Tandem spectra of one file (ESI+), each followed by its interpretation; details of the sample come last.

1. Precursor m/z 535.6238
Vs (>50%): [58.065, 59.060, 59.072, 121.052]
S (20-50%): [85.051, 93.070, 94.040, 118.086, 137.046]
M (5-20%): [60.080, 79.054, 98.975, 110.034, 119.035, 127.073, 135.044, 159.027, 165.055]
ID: Fragments with one fitting formula: 137.046 C5H5N4O+, 119.035 C5H3N4+, 118.086 C5H12NO2+, 94.040 C4H4N3+, 93.070 C7H9+, 79.054 C6H7+, 59.060 C2H7N2+, 58.065 C3H8N+. Formula: undetermined. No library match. Eluted at 3.6 min.

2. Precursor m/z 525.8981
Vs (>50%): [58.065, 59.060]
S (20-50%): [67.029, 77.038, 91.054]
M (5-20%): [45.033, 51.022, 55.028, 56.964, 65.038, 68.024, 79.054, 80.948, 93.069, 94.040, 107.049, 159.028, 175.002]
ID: Fragments with one fitting formula: 107.049 C7H7O+, 94.040 C4H4N3+, 91.054 C7H7+, 77.038 C6H5+, 68.024 C2H2N3+, 65.038 C5H5+, 59.060 C2H7N2+, 58.065 C3H8N+, 45.033 C2H5O+. Formula: undetermined. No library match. Eluted at 3.7 min.

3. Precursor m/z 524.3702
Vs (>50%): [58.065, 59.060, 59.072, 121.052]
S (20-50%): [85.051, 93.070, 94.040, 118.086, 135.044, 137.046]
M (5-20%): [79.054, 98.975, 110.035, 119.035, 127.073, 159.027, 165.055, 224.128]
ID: Fragments with one fitting formula: 137.046 C5H5N4O+, 119.035 C5H3N4+, 118.086 C5H12NO2+, 110.035 C4H4N3O+, 94.040 C4H4N3+, 93.070 C7H9+, 59.060 C2H7N2+, 58.065 C3H8N+. Formula: undetermined. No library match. Eluted at 3.7 min.

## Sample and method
Source given for the study: Water
Sample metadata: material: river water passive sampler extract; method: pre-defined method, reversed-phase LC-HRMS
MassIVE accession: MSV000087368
